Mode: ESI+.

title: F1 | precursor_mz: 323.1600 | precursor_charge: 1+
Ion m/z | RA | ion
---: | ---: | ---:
84.045 | 196 | C4H6NO+
84.081 | 59 | C5H10N+
86.097 | 119 | C5H12N+
103.055 | 30 | 
116.071 | 290 | C5H10NO2+
120.081 | 984 | C8H10N+
129.102 | 50 | C6H13N2O+
144.066 | 431 | C6H10NO3+
158.081 | 116 | C7H12NO3+
159.065 | 74 | C7H11O4+
176.092 | 999 | C7H14NO4+
186.091 | 50 | C12H12NO+
263.139 | 66 | C14H19N2O3+
291.134 | 51 | C15H19N2O4+
323.158 | 184 | precursor
Assignment: [M+H]+ of C16H22N2O5; probably COC(=O)CCC(NC(=O)C(N)Cc1ccccc1)C(=O)OC or a near isomer. Class: Carboxylic acids and derivatives. Observed at 249 s.
Ranked candidates for C16H22N2O5 [M+H]+: COC(=O)CCC(NC(=O)C(N)Cc1ccccc1)C(=O)OC 72% | other 28%

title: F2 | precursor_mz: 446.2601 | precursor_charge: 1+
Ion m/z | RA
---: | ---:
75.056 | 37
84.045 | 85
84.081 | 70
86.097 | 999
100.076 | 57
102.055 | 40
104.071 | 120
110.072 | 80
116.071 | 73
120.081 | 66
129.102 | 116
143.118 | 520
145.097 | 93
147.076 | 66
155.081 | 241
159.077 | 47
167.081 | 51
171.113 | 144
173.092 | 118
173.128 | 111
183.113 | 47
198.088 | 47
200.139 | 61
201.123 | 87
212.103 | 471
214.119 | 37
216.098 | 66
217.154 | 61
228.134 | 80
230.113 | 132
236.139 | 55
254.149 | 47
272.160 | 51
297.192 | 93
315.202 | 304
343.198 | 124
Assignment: Low-mass fragments fit 173.128 C8H17N2O2+, 173.092 C7H13N2O3+, 171.113 C8H15N2O2+, 167.081 C8H11N2O2+, 155.081 C7H11N2O2+, 147.076 C5H11N2O3+, 143.118 C7H15N2O+, 129.102 C6H13N2O+, 120.081 C8H10N+, 116.071 C5H10NO2+, 110.072 C5H8N3+, 104.071 C4H10NO2+, 100.076 C5H10NO+, 86.097 C5H12N+, 84.081 C5H10N+, 84.045 C4H6NO+. Often a marker: 86.097 (leucine or isoleucine immonium); isomers are possible. Candidate ion formulas, none certain: C19H36N5O7+ (score 0.11, explains 100%). Observed at 204 s.

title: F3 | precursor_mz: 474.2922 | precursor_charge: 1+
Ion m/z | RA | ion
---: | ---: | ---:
84.045 | 216 | C4H6NO+
84.081 | 169 | C5H10N+
86.097 | 999 | C5H12N+
101.071 | 122 | C4H9N2O+
102.055 | 65 | C4H8NO2+
116.071 | 133 | C5H10NO2+
129.102 | 262 | C6H13N2O+
141.102 | 80 | C7H13N2O+
143.081 | 65 | C6H11N2O2+
143.118 | 157 | C7H15N2O+
144.066 | 347 | C6H10NO3+
157.134 | 111 | C8H17N2O+
159.076 | 64 | C6H11N2O3+
161.092 | 506 | C6H13N2O3+
161.128 | 59 | C7H17N2O2+
164.074 | 61 | 
169.097 | 97 | C8H13N2O2+
171.113 | 127 | C8H15N2O2+
173.093 | 75 | C7H13N2O3+
173.128 | 313 | C8H17N2O2+
183.113 | 98 | C9H15N2O2+
185.129 | 92 | C9H17N2O2+
187.108 | 58 | C8H15N2O3+
187.144 | 162 | C9H19N2O2+
197.129 | 84 | C10H17N2O2+
200.139 | 70 | C9H18N3O2+
201.087 | 61 | C8H13N2O4+
201.123 | 224 | C9H17N2O3+
215.139 | 150 | C10H19N2O3+
228.134 | 77 | C10H18N3O3+
242.150 | 127 | C11H20N3O3+
254.150 | 116 | C12H20N3O3+
260.160 | 126 | C11H22N3O4+
261.127 | 159 | 
272.160 | 83 | C12H22N3O4+
274.176 | 141 | C12H24N3O4+
Assignment: Ion C21H40N5O7+, likely [M+H]+ of C21H39N5O7; structure open. A better scan would help confirm this. Observed at 214 s.

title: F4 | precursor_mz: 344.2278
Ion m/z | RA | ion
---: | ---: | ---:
84.045 | 36 | 
84.081 | 43 | C5H10N+
86.097 | 223 | C5H12N+
87.045 | 999 | C4H7O2+
89.060 | 45 | C4H9O2+
116.071 | 32 | 
129.102 | 38 | 
130.086 | 132 | C6H12NO2+
131.070 | 66 | C6H11O3+
146.118 | 33 | 
157.086 | 33 | 
171.113 | 67 | 
175.096 | 276 | C8H15O4+
187.144 | 45 | 
199.108 | 39 | 
243.170 | 144 | 
263.149 | 65 | C12H23O6+
Assignment: Ion formula probably C14H34NO8+. This ion alone may not settle the call. Observed at 237 s.

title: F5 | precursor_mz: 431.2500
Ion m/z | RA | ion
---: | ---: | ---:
84.045 | 101 | C4H6NO+
84.081 | 47 | C5H10N+
86.097 | 999 | C5H12N+
102.055 | 43 | C4H8NO2+
104.071 | 69 | C4H10NO2+
116.071 | 213 | C5H10NO2+
120.081 | 34 | 
129.103 | 59 | C6H13N2O+
141.102 | 85 | C7H13N2O+
143.118 | 43 | C7H15N2O+
144.066 | 74 | C6H10NO3+
155.081 | 179 | C7H11N2O2+
157.134 | 89 | C8H17N2O+
169.097 | 147 | C8H13N2O2+
169.133 | 40 | C9H17N2O+
173.128 | 67 | C8H17N2O2+
176.092 | 193 | C7H14NO4+
183.113 | 44 | C9H15N2O2+
185.129 | 56 | C9H17N2O2+
187.108 | 314 | C8H15N2O3+
197.092 | 39 | 
197.129 | 65 | C10H17N2O2+
199.181 | 43 | C11H23N2O+
201.088 | 41 | C8H13N2O4+
201.123 | 98 | C9H17N2O3+
205.118 | 49 | C8H17N2O4+
211.144 | 38 | 
215.103 | 320 | C9H15N2O4+
215.138 | 106 | 
217.155 | 187 | C10H21N2O3+
229.119 | 80 | C10H17N2O4+
229.154 | 36 | 
231.170 | 40 | 
233.150 | 36 | 
243.134 | 50 | C11H19N2O4+
247.130 | 60 | C10H19N2O5+
Assignment: Ion C19H35N4O7+, likely [M+H]+ of C19H34N4O7; structure open. Class: Polypeptides. A better scan would help confirm this. Observed at 246 s.

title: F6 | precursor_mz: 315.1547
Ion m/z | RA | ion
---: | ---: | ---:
84.045 | 29 | C4H6NO+
84.081 | 67 | C5H10N+
86.097 | 174 | C5H12N+
87.100 | 26 | 
89.060 | 18 | C4H9O2+
98.060 | 12 | C5H8NO+
102.055 | 15 | C4H8NO2+
104.071 | 28 | C4H10NO2+
116.071 | 22 | C5H10NO2+
129.102 | 59 | C6H13N2O+
130.086 | 83 | C6H12NO2+
131.090 | 44 | 
152.058 | 27 | C7H8N2O2+•
152.071 | 14 | C8H10NO2+
154.074 | 13 | 
157.133 | 13 | C8H17N2O+
165.066 | 16 | C8H9N2O2+
167.081 | 87 | C8H11N2O2+
173.128 | 25 | C8H17N2O2+
183.149 | 24 | C10H19N2O+
184.153 | 39 | 
201.123 | 102 | C9H17N2O3+
202.127 | 136 | 
211.071 | 19 | C9H11N2O4+
211.144 | 13 | C11H19N2O2+
212.078 | 34 | C9H12N2O4+•
212.147 | 28 | 
213.087 | 13 | C9H13N2O4+
221.092 | 22 | C11H13N2O3+
224.078 | 12 | 
227.102 | 150 | C10H15N2O4+
239.102 | 32 | C11H15N2O4+
240.110 | 56 | C11H16N2O4+•
241.118 | 13 | C11H17N2O4+
300.131 | 75 | C13H20N2O6+•
315.155 | 999 | precursor
Assignment: Ion formula probably C14H23N2O6+. This spectrum alone may not be enough to confirm it. Observed at 202 s.
Ranked candidates for C14H22N2O6 [M+H]+: CC(C)C(NC(=O)C1CCCN1C(=O)CCC(=O)O)C(=O)O (in silico) 13% | other 87%

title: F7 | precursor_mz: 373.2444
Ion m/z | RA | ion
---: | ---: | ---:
84.045 | 65 | C4H6NO+
84.081 | 402 | C5H10N+
86.097 | 999 | C5H12N+
87.056 | 63 | C3H7N2O+
88.040 | 36 | 
89.060 | 41 | 
102.055 | 196 | C4H8NO2+
104.071 | 52 | C4H10NO2+
115.087 | 38 | 
116.071 | 67 | C5H10NO2+
129.102 | 726 | C6H13N2O+
130.050 | 44 | C5H8NO3+
132.102 | 81 | C6H14NO2+
143.081 | 37 | 
143.118 | 302 | C7H15N2O+
147.076 | 590 | C5H11N2O3+
157.133 | 72 | C8H17N2O+
167.082 | 34 | 
171.113 | 300 | C8H15N2O2+
183.149 | 33 | 
185.165 | 79 | C10H21N2O+
197.165 | 36 | 
199.180 | 360 | C11H23N2O+
203.139 | 254 | C9H19N2O3+
225.159 | 34 | 
227.103 | 57 | C10H15N2O4+
227.175 | 93 | C12H23N2O2+
228.170 | 34 | 
239.103 | 32 | 
242.150 | 37 | 
242.186 | 39 | 
260.160 | 39 | 
Assignment: Ion C17H33N4O5+, likely [M+H]+ of C17H32N4O5; structure open. Observed at 201 s.

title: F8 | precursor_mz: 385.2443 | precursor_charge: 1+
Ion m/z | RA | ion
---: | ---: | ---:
84.045 | 429 | C4H6NO+
84.081 | 80 | C5H10N+
86.097 | 539 | C5H12N+
101.071 | 126 | C4H9N2O+
103.039 | 35 | 
110.072 | 42 | C5H8N3+
116.071 | 169 | C5H10NO2+
120.081 | 36 | 
127.087 | 160 | C6H11N2O+
129.066 | 51 | C5H9N2O2+
129.102 | 126 | C6H13N2O+
130.086 | 337 | C6H12NO2+
141.066 | 33 | 
141.102 | 48 | C7H13N2O+
144.065 | 999 | C6H10NO3+
155.081 | 205 | C7H11N2O2+
157.133 | 169 | C8H17N2O+
161.092 | 726 | C6H13N2O3+
169.097 | 54 | C8H13N2O2+
169.133 | 38 | 
171.113 | 42 | C8H15N2O2+
183.149 | 42 | C10H19N2O+
185.128 | 98 | C9H17N2O2+
197.128 | 343 | C10H17N2O2+
201.123 | 924 | C9H17N2O3+
211.144 | 35 | 
215.139 | 56 | C10H19N2O3+
225.124 | 68 | C11H17N2O3+
229.155 | 144 | C11H21N2O3+
254.150 | 44 | C12H20N3O3+
272.160 | 93 | C12H22N3O4+
286.177 | 35 | 
385.245 | 65 | precursor
Assignment: Ion C18H33N4O5+, likely [M+H]+ of C18H32N4O5; structure open. A better scan would help confirm this. Observed at 226 s.
Ranked candidates for C18H32N4O5 [M+H]+: CC(C)CC(N)C(=O)NCC(=O)N1CCCC1C(=O)NC(C(=O)O)C(C)C (in silico) 8% | CCC(C)C(N)C(=O)NCC(=O)N1CCCC1C(=O)NC(C(=O)O)C(C)C (in silico) 6% | other 86%

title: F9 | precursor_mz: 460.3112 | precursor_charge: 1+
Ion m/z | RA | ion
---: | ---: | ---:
84.045 | 79 | 
84.081 | 104 | 
86.097 | 575 | 
87.045 | 87 | C4H7O2+
89.060 | 999 | C4H9O2+
101.071 | 38 | 
102.055 | 42 | 
103.039 | 97 | C4H7O3+
110.072 | 43 | 
116.071 | 70 | 
120.081 | 47 | 
129.102 | 131 | 
131.071 | 34 | 
133.086 | 856 | 
143.118 | 125 | 
144.066 | 59 | 
157.133 | 40 | 
159.113 | 37 | 
161.092 | 34 | 
171.113 | 92 | 
173.129 | 105 | 
177.112 | 243 | C8H17O4+
183.113 | 36 | 
187.108 | 34 | 
200.139 | 47 | 
201.123 | 70 | 
221.138 | 43 | C10H21O5+
228.134 | 47 | 
242.150 | 65 | 
258.144 | 35 | 
272.160 | 33 | 
283.175 | 43 | C12H27O7+
327.204 | 38 | 
371.228 | 46 | C16H35O9+
415.254 | 342 | C18H39O10+
460.316 | 99 | precursor
Assignment: Ion formula probably C20H46NO10+. A better scan would help confirm this. Observed at 225 s.

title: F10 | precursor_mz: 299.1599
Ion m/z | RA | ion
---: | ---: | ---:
84.045 | 16 | C4H6NO+
84.081 | 26 | C5H10N+
86.097 | 73 | C5H12N+
95.050 | 6 | C6H7O+
102.055 | 7 | C4H8NO2+
109.065 | 6 | C7H9O+
110.072 | 27 | 
114.055 | 11 | C5H8NO2+
116.071 | 12 | C5H10NO2+
120.081 | 23 | C8H10N+
124.076 | 10 | C7H10NO+
129.102 | 22 | C6H13N2O+
130.086 | 7 | C6H12NO2+
136.076 | 9 | C8H10NO+
138.079 | 7 | 
144.066 | 6 | C6H10NO3+
148.063 | 12 | 
149.071 | 43 | C8H9N2O+
150.055 | 7 | C8H8NO2+
151.086 | 7 | C8H11N2O+
153.091 | 6 | C9H13O2+
154.086 | 13 | C8H12NO2+
161.095 | 6 | 
163.087 | 73 | C9H11N2O+
170.092 | 14 | 
176.058 | 10 | 
208.084 | 57 | C10H12N2O3+•
209.092 | 33 | C10H13N2O3+
223.108 | 136 | C11H15N2O3+
224.115 | 121 | C11H16N2O3+•
225.123 | 26 | C11H17N2O3+
239.138 | 9 | C12H19N2O3+
252.110 | 15 | C12H16N2O4+•
281.149 | 6 | C14H21N2O4+
284.136 | 145 | C13H20N2O5+•
299.160 | 999 | precursor
Assignment: Ion formula probably C14H23N2O5+. This spectrum alone may not be enough to confirm it. Observed at 202 s.

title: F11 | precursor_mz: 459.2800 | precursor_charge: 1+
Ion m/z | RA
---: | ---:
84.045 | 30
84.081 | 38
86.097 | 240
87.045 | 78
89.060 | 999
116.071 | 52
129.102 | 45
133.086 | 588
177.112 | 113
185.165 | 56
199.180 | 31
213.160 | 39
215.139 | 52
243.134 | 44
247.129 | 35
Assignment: Low-mass fragments fit 116.071 C5H10NO2+, 89.060 C4H9O2+, 87.045 C4H7O2+, 86.097 C5H12N+. Often a marker: 89.060 (polyethylene glycol unit), 86.097 (leucine or isoleucine immonium); isomers are possible. Observed at 237 s.

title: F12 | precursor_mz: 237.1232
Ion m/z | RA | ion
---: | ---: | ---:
86.097 | 70 | C5H12N+
120.081 | 999 | C8H10N+
129.102 | 32 | 
163.075 | 33 | 
177.102 | 290 | C10H13N2O+
180.102 | 519 | C10H14NO2+
237.123 | 54 | precursor
Assignment: [M+H]+ of C12H16N2O3; probably methyl (2S)-2-[(2-aminoacetyl)amino]-3-phenylpropanoate, COC(=O)C(Cc1ccccc1)NC(=O)CN or a near isomer. Observed at 225 s.
Ranked candidates for C12H16N2O3 [M+H]+: methyl (2S)-2-[(2-aminoacetyl)amino]-3-phenylpropanoate, COC(=O)C(Cc1ccccc1)NC(=O)CN 75% | other 25%

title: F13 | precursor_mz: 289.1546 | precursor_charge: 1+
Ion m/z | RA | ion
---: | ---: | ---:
84.045 | 35 | 
86.097 | 137 | C5H12N+
116.071 | 48 | C5H10NO2+
120.081 | 31 | 
144.065 | 77 | C6H10NO3+
147.121 | 31 | 
176.092 | 188 | 
214.110 | 33 | 
229.134 | 116 | C14H17N2O+
242.105 | 35 | 
257.128 | 999 | C15H17N2O2+
271.108 | 95 | 
289.157 | 342 | precursor
Assignment: Tentatively COC(=O)c1ccc(C)cc1C1=NC(C)(C(C)C)C(=O)N1 (C16H20N2O3, [M+H]+). Observed at 218 s.
Ranked candidates for C16H20N2O3 [M+H]+: COC(=O)c1ccc(C)cc1C1=NC(C)(C(C)C)C(=O)N1 60% | Imazamethabenz methyl (meta), COC(=O)c1cc(C)ccc1C1=NC(C)(C(C)C)C(=O)N1 16% | Rollipyrrole, C=CC1=C(C)C(=O)NC1(C=C1NC(=O)C(CC)=C1C)OC 6% | CCC1=C(C)C(=O)NC1=Cc1[nH]c(C)c(C(=O)OC)c1C 4% | other 14%

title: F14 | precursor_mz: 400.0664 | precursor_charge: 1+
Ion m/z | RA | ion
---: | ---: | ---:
84.045 | 154 | C4H6NO+
84.081 | 63 | C5H10N+
85.040 | 64 | C3H5N2O+
86.097 | 176 | C5H12N+
90.055 | 111 | C3H8NO2+
101.060 | 37 | 
105.978 | 999 | C2H4NS2+
110.939 | 590 | 
112.040 | 37 | 
113.035 | 64 | C4H5N2O2+
116.071 | 44 | C5H10NO2+
117.055 | 48 | C5H9O3+
120.081 | 165 | C8H10N+
129.102 | 71 | C6H13N2O+
130.050 | 65 | C5H8NO3+
136.076 | 52 | C8H10NO+
144.065 | 142 | C6H10NO3+
145.061 | 348 | C5H9N2O3+
153.981 | 339 | C2H4NO5S+
191.048 | 31 | 
191.118 | 56 | C11H15N2O+
223.020 | 141 | C6H11N2O3S2+
253.997 | 252 | C7H12NO3S3+
271.024 | 285 | C7H15N2O3S3+
311.019 | 107 | C9H15N2O4S3+
Assignment: Ion C12H22N3O6S3+, likely [M+H]+ of C12H21N3O6S3; structure open. Observed at 236 s.

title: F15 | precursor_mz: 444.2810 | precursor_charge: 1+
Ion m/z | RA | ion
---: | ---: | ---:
84.045 | 94 | C4H6NO+
84.081 | 172 | C5H10N+
86.097 | 999 | C5H12N+
87.056 | 36 | 
101.071 | 49 | C4H9N2O+
102.055 | 47 | C4H8NO2+
104.071 | 49 | C4H10NO2+
116.071 | 77 | C5H10NO2+
120.081 | 34 | 
124.039 | 47 | C6H6NO2+
129.102 | 258 | C6H13N2O+
131.118 | 51 | C6H15N2O+
132.102 | 38 | 
136.076 | 42 | C8H10NO+
143.118 | 90 | C7H15N2O+
144.065 | 56 | C6H10NO3+
147.076 | 111 | C5H11N2O3+
157.097 | 36 | 
157.133 | 133 | C8H17N2O+
159.076 | 34 | 
161.092 | 58 | C6H13N2O3+
171.113 | 79 | C8H15N2O2+
183.113 | 37 | 
184.060 | 72 | C8H10NO4+
185.128 | 146 | C9H17N2O2+
185.165 | 51 | C10H21N2O+
197.129 | 45 | C10H17N2O2+
199.180 | 106 | C11H23N2O+
201.087 | 94 | C8H13N2O4+
217.118 | 54 | C9H17N2O4+
218.113 | 94 | C8H16N3O4+
227.175 | 42 | C12H23N2O2+
228.134 | 46 | C10H18N3O3+
242.150 | 167 | C11H20N3O3+
243.133 | 41 | C11H19N2O4+
260.160 | 65 | C11H22N3O4+
Assignment: Ion formula probably C20H38N5O6+. Observed at 227 s.

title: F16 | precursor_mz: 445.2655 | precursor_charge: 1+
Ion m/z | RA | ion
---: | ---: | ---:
84.045 | 109 | C4H6NO+
84.081 | 84 | C5H10N+
86.097 | 999 | C5H12N+
87.100 | 47 | 
102.055 | 129 | C4H8NO2+
104.071 | 49 | C4H10NO2+
116.071 | 217 | C5H10NO2+
120.081 | 41 | C8H10N+
129.102 | 99 | C6H13N2O+
132.102 | 42 | C6H14NO2+
143.118 | 66 | C7H15N2O+
144.066 | 69 | C6H10NO3+
157.133 | 71 | C8H17N2O+
162.076 | 291 | C6H12NO4+
171.113 | 59 | C8H15N2O2+
171.149 | 125 | C9H19N2O+
173.092 | 42 | C7H13N2O3+
176.092 | 94 | C7H14NO4+
183.113 | 75 | C9H15N2O2+
185.129 | 65 | C9H17N2O2+
185.165 | 340 | C10H21N2O+
187.108 | 56 | C8H15N2O3+
197.129 | 114 | C10H17N2O2+
199.144 | 53 | C10H19N2O2+
199.180 | 73 | C11H23N2O+
201.087 | 85 | C8H13N2O4+
201.123 | 62 | C9H17N2O3+
203.139 | 127 | C9H19N2O3+
213.160 | 203 | C11H21N2O2+
215.104 | 75 | 
215.139 | 275 | C10H19N2O3+
225.123 | 47 | C11H17N2O3+
229.155 | 82 | C11H21N2O3+
233.113 | 235 | C9H17N2O5+
243.133 | 259 | C11H19N2O4+
257.149 | 55 | C12H21N2O4+
Assignment: Ion C20H37N4O7+, likely [M+H]+ of C20H36N4O7; structure open. Observed at 236 s.

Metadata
Source given for the study: environmental samples
Instrument: Q Exactive
Extract: PPL solid-phase extraction
Method: positive mode
Material: seawater dissolved organic matter
Title: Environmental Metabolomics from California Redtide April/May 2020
